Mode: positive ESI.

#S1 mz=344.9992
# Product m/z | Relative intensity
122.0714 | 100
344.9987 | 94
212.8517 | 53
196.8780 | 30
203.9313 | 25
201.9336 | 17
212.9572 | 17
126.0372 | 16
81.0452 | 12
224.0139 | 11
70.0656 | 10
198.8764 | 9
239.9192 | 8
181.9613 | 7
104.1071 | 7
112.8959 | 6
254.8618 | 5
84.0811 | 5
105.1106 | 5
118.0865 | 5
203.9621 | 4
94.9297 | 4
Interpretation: Losses from the precursor: C5H8O4 to 212.9572. Small ions: 122.0714 C6H8N3+, 81.0452 C4H5N2+, 70.0656 C4H8N+. No formula scored well. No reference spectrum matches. Retention 18 s.

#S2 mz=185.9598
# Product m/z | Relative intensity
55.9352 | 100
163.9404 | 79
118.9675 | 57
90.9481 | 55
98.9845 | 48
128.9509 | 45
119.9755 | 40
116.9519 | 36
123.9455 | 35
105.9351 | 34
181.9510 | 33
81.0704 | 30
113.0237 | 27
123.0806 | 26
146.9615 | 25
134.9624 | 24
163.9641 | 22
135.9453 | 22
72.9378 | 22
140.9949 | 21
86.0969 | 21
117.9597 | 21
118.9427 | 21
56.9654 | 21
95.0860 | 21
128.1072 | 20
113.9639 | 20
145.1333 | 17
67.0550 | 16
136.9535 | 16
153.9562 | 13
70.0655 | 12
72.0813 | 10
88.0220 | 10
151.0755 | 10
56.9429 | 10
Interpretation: Reads as inorganic or metal-containing ion. Confidence 0.80. Retention 45 s.

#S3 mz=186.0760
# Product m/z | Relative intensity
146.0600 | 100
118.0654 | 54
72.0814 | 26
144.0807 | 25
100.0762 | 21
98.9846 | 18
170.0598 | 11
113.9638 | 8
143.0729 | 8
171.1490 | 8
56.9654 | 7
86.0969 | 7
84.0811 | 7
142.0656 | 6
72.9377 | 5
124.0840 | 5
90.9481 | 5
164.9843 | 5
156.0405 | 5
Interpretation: Losses from the precursor: C3H2O3 to 100.0762. The ion is C8H12NO4+. A better scan would help confirm this. Some main peaks are unassigned, so the spectrum may be mixed. Retention 49 s.

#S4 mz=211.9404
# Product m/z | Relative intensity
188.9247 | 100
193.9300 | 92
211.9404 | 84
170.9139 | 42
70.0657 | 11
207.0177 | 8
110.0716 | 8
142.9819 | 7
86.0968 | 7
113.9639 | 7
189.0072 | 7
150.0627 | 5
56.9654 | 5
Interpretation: Reads as inorganic or metal-containing ion. Confidence 0.80. Retention 51 s.

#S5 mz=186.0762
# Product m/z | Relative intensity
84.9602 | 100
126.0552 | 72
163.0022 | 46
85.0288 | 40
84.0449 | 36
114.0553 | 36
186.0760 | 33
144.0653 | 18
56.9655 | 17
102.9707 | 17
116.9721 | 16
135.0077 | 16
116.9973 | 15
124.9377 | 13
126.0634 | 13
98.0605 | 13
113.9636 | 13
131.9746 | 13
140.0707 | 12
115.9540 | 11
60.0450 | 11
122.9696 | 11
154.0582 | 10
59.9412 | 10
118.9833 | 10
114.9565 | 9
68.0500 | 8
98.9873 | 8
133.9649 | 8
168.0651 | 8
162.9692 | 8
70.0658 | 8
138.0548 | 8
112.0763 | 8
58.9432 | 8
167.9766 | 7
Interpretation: Losses from the precursor: C2H2O to 144.0653, CH2O2 to 140.0707, C2H4O2 to 126.0552. The ion is C8H12NO4+. Another ion of the same compound would help confirm this. Some main peaks are unassigned, so the spectrum may be mixed. Retention 102 s.

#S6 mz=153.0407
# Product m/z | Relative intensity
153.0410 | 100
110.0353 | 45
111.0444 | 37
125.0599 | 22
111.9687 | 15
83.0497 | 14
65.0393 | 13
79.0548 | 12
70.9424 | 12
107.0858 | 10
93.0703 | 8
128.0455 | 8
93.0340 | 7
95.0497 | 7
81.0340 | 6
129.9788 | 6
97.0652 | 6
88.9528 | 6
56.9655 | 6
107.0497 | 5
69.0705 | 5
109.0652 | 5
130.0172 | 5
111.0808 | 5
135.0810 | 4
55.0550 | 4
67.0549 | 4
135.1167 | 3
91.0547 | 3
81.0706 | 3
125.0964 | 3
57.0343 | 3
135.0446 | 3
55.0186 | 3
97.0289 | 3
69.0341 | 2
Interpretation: Losses from the precursor: HNCO to 110.0353. Fragments: 110.0353 C4H4N3O+, 57.0343 C3H5O+, 55.0186 C3H3O+. C5H5N4O2+; most likely C5H4N4O2 as [M+H]+. No structure assigned. Retention 116 s.

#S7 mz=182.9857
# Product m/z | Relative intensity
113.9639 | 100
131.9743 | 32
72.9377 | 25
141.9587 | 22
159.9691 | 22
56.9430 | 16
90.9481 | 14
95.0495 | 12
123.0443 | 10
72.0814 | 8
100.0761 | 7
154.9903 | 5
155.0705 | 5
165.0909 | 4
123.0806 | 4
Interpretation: Reads as inorganic or metal-containing ion. Confidence 0.80. Retention 128 s.

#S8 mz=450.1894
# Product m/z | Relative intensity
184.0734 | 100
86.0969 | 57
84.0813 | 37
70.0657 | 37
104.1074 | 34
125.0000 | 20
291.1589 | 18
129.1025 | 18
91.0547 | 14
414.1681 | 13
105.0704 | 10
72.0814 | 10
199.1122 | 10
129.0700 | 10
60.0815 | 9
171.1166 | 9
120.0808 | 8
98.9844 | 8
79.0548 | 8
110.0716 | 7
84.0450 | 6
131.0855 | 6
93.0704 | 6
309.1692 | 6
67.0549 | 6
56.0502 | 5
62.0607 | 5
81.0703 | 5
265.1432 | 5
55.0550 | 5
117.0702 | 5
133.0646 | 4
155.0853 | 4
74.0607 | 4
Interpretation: Small ions: 86.0969 C5H12N+, 84.0813 C5H10N+, 70.0657 C4H8N+. Commonly read as 84.0813 (lysine or pipecolate immonium), 70.0657 (proline immonium), though other structures fit. No formula scored well. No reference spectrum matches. Retention 141 s.

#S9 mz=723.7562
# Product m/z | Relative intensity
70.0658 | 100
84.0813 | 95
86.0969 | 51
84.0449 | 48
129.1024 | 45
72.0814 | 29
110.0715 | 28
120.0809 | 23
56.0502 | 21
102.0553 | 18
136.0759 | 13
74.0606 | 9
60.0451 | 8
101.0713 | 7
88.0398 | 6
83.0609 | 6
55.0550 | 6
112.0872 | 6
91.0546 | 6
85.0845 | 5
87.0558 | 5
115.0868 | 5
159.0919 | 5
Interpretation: Small ions: 86.0969 C5H12N+, 84.0813 C5H10N+, 70.0658 C4H8N+. Commonly read as 86.0969 (leucine or isoleucine immonium), 84.0813 (lysine or pipecolate immonium), 70.0658 (proline immonium), though other structures fit. No formula scored well. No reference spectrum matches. Retention 141 s.

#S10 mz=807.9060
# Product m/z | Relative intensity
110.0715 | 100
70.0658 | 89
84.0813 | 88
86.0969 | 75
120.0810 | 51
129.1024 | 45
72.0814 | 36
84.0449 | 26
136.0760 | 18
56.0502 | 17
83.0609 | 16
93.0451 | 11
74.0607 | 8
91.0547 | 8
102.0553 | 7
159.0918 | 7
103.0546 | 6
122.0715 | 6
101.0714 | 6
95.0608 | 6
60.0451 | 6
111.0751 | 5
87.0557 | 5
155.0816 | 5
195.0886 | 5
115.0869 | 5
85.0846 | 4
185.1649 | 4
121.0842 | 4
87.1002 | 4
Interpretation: Small ions: 110.0715 C5H8N3+, 84.0813 C5H10N+, 70.0658 C4H8N+. Commonly read as 110.0715 (histidine immonium), 84.0813 (lysine or pipecolate immonium), 70.0658 (proline immonium), though other structures fit. No formula scored well. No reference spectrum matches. Retention 143 s.

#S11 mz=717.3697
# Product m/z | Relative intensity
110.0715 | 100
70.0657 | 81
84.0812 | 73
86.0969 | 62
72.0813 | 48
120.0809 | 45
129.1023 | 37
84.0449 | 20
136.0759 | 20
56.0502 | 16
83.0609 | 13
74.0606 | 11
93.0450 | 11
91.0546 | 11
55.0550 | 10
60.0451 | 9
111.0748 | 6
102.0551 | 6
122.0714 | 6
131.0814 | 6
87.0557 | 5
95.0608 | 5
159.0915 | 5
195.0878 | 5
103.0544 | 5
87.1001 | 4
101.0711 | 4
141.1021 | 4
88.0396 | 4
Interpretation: Small ions: 110.0715 C5H8N3+, 84.0812 C5H10N+, 70.0657 C4H8N+. Commonly read as 110.0715 (histidine immonium), 84.0812 (lysine or pipecolate immonium), 70.0657 (proline immonium), though other structures fit. No formula scored well. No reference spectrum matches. Retention 145 s.

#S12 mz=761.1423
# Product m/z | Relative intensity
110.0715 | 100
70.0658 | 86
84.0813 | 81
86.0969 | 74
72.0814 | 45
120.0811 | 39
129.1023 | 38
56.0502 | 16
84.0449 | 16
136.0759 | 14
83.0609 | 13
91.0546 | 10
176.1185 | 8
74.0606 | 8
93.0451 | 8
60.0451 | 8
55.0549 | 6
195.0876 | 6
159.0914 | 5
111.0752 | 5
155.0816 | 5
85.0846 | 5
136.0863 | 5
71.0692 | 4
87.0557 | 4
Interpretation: Small ions: 110.0715 C5H8N3+, 84.0813 C5H10N+, 70.0658 C4H8N+. Commonly read as 110.0715 (histidine immonium), 84.0813 (lysine or pipecolate immonium), 70.0658 (proline immonium), though other structures fit. No formula scored well. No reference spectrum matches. Retention 146 s.

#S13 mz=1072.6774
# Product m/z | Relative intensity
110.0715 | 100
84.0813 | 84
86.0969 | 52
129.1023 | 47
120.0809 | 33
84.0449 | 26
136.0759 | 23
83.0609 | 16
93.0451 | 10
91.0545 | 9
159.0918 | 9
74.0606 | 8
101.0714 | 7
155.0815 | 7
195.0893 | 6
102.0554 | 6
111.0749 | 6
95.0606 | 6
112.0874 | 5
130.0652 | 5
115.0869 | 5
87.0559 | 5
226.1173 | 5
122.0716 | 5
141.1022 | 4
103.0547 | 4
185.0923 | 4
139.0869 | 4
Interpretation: Small ions: 110.0715 C5H8N3+, 86.0969 C5H12N+, 84.0813 C5H10N+. Commonly read as 110.0715 (histidine immonium), 86.0969 (leucine or isoleucine immonium), 84.0813 (lysine or pipecolate immonium), though other structures fit. No formula scored well. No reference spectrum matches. Retention 146 s.

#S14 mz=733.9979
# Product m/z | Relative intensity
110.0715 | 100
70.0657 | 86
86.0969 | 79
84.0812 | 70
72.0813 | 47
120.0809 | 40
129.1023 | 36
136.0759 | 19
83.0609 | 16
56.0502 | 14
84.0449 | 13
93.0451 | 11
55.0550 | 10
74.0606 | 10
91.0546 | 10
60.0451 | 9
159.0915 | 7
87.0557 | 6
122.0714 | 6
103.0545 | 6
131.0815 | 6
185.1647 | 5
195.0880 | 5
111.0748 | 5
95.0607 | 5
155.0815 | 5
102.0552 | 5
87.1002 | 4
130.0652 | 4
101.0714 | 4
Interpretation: Small ions: 110.0715 C5H8N3+, 86.0969 C5H12N+, 70.0657 C4H8N+. Commonly read as 110.0715 (histidine immonium), 86.0969 (leucine or isoleucine immonium), 70.0657 (proline immonium), though other structures fit. No formula scored well. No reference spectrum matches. Retention 146 s.

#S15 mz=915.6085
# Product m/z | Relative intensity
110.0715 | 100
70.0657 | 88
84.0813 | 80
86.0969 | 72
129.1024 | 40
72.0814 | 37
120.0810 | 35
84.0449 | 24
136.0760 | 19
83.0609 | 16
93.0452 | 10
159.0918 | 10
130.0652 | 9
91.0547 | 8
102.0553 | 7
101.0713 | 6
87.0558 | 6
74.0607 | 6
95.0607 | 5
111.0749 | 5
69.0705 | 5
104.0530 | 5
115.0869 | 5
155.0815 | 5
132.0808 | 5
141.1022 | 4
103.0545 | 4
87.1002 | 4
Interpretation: Small ions: 110.0715 C5H8N3+, 84.0813 C5H10N+, 70.0657 C4H8N+. Commonly read as 110.0715 (histidine immonium), 84.0813 (lysine or pipecolate immonium), 70.0657 (proline immonium), though other structures fit. No formula scored well. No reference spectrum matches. Retention 147 s.

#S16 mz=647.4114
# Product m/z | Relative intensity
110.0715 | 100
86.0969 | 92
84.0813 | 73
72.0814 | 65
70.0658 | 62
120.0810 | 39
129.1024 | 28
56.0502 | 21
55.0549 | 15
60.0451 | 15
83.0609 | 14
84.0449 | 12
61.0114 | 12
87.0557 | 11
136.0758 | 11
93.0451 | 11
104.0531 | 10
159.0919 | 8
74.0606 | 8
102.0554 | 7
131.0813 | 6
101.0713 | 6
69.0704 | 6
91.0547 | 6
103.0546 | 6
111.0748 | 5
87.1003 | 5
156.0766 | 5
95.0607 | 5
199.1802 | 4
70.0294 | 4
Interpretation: Assigned ions: 120.0810 C8H10N+, 110.0715 C5H8N3+, 86.0969 C5H12N+, 84.0813 C5H10N+, 72.0814 C4H10N+, 70.0658 C4H8N+. Best ion formula, uncertain: C33H55N6O7+. Confidence 0.80. Retention 147 s.

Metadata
Organism: Golden Syrian hamster
Mass spectrometer: Q Exactive Plus
Sample: material: spleen; method: C8 column, positive mode, Q Exactive Plus; treatment: antibiotics; health: infected with Leishmania donovani
Study: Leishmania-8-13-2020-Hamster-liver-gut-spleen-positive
